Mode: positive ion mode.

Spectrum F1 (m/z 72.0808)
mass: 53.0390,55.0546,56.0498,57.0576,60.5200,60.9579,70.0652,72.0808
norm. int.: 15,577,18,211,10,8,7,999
C4H10N+; most likely C4H9N as [M+H]+. No structure assigned. (p = 0.92). Eluted at 1127 s.
Peaks: 55.0546 C4H7+ (loss of NH3) | 72.0808 precursor
Structure candidates, most likely first: Pyrrolidine, C1CCNC1 as [M+H]+, p=0.25 | 1-amino-2-methylpropan-2-ol, CC(C)(O)CN as [M+H-H2O]+, p=0.05 | something else, p=0.70

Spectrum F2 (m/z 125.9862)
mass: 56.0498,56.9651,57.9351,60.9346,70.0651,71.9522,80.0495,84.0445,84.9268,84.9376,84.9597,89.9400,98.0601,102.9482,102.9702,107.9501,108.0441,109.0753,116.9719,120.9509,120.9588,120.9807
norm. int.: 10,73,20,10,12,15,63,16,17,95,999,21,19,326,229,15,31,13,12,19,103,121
Reads as inorganic or metal-containing ion. (p = 0.80). Eluted at 1127 s.

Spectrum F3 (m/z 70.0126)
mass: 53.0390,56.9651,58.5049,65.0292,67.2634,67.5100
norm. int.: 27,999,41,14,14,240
Reads as inorganic or metal-containing ion. This scan alone may not settle the call. (p = 0.78). Eluted at 1128 s.

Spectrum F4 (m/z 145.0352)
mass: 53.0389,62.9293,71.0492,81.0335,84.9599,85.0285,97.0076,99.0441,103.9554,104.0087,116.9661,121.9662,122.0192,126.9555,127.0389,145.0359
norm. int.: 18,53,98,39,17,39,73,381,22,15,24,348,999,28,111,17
By mass alone: 99.0441 C5H7O2+, 71.0492 C4H7O+. Formula: undetermined. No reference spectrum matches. Eluted at 1129 s.

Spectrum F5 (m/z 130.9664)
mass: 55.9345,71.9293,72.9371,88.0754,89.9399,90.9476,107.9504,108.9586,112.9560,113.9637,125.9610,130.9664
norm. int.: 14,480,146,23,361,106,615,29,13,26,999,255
Reads as inorganic or metal-containing ion. (p = 0.80). Eluted at 1129 s.

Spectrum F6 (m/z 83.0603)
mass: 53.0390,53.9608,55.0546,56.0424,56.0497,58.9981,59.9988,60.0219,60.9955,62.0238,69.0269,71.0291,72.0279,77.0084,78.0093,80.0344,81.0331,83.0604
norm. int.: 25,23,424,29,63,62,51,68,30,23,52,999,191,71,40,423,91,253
C4H7N2+; most likely C4H6N2 as [M+H]+. No structure assigned. Some main peaks are unassigned, so the spectrum may be mixed. Eluted at 1129 s.

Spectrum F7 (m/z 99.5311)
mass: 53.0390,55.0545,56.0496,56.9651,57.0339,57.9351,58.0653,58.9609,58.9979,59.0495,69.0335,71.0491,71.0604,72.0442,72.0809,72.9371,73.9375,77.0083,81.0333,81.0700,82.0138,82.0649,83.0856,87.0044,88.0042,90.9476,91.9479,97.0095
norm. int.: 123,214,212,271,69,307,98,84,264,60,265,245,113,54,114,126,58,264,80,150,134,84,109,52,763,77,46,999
Formula: undetermined. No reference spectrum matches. Eluted at 1129 s.

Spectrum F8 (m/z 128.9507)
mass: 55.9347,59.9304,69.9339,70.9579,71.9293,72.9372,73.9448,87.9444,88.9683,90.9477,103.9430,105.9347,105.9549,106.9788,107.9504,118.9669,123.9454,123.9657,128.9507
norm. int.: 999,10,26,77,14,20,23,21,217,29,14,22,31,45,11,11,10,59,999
Reads as inorganic or metal-containing ion. (p = 0.80). Eluted at 1129 s.

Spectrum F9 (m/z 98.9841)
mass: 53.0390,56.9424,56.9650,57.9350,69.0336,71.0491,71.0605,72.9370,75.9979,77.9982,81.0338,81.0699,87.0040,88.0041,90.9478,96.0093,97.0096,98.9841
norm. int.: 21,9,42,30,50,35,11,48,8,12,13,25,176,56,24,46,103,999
Formula: undetermined. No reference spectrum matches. Eluted at 1130 s.

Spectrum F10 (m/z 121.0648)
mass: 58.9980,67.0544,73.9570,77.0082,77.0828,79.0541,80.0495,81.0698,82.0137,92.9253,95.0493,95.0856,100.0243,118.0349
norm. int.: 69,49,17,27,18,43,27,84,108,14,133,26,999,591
Best ion formula, uncertain: C8H9O+. Some main peaks are unassigned, so the spectrum may be mixed. Eluted at 1130 s.

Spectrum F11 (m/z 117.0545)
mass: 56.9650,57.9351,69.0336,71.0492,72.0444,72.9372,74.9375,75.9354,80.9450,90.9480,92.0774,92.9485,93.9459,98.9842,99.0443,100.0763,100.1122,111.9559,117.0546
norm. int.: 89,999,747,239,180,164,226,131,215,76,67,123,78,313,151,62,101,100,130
C5H9O3+; most likely C5H8O3 as [M+H]+. No structure assigned. Eluted at 1132 s.

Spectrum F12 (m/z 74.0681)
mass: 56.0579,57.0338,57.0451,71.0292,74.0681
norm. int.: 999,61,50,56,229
Ion formula C4H9O+; adduct and structure open. What was isolated is the M+1 isotope of that ion. Eluted at 1132 s.

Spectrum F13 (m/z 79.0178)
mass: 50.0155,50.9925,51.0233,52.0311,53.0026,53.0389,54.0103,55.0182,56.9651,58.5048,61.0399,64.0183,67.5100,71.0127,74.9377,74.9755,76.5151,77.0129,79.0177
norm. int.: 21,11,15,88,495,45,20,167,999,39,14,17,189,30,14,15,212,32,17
Ion formula C5H3O+; adduct and structure open. Possibly formed in the source. Eluted at 1133 s.

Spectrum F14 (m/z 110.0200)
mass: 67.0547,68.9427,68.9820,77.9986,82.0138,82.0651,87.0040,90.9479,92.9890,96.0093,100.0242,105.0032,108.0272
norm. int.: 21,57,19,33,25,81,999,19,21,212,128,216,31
Probably not a sample metabolite as such: magnesium adduct ion, MgC2H4N3O+. (p = 0.92). Eluted at 1133 s.

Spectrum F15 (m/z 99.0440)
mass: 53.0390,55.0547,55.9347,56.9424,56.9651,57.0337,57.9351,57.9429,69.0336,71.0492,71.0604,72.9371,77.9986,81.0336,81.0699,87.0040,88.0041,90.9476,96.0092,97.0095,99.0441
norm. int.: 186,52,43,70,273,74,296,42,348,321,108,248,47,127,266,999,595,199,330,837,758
Best ion formula, uncertain: C5H7O2+. Eluted at 1134 s.

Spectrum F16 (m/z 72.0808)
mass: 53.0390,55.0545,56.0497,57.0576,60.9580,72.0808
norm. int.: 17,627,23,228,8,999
C4H10N+; most likely C4H9N as [M+H]+. No structure assigned. (p = 0.92). Eluted at 1135 s.
Peaks: 55.0545 C4H7+ (loss of NH3) | 72.0808 precursor
Structure candidates, most likely first: Pyrrolidine, C1CCNC1 as [M+H]+, p=0.25 | 1-amino-2-methylpropan-2-ol, CC(C)(O)CN as [M+H-H2O]+, p=0.05 | something else, p=0.70

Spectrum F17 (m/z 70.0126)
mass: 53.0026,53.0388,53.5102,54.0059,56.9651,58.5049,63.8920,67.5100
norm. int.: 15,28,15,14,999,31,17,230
Reads as inorganic or metal-containing ion. This scan alone may not settle the call. (p = 0.78). Eluted at 1137 s.

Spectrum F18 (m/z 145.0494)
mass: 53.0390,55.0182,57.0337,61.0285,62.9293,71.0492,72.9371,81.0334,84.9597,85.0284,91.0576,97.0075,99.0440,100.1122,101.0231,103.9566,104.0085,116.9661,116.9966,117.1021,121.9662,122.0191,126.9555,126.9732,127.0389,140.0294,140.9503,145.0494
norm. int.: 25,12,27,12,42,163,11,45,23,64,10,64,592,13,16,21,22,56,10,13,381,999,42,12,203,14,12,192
Ion formula C6H9O4+; adduct and structure open. Possibly formed in the source. Some main peaks are unassigned, so the spectrum may be mixed. Eluted at 1137 s.

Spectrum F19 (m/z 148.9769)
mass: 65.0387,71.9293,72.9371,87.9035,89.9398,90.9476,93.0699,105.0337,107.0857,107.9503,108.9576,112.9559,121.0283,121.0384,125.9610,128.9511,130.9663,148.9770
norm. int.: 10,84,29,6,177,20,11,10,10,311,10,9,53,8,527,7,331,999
Reads as inorganic or metal-containing ion. (p = 0.80). Eluted at 1137 s.

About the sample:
Source: Homo sapiens
Preparation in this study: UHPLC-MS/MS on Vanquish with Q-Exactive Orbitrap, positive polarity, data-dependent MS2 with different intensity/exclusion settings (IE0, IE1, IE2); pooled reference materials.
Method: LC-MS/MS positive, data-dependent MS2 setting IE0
Treatment: smokers
Material: urine
Study: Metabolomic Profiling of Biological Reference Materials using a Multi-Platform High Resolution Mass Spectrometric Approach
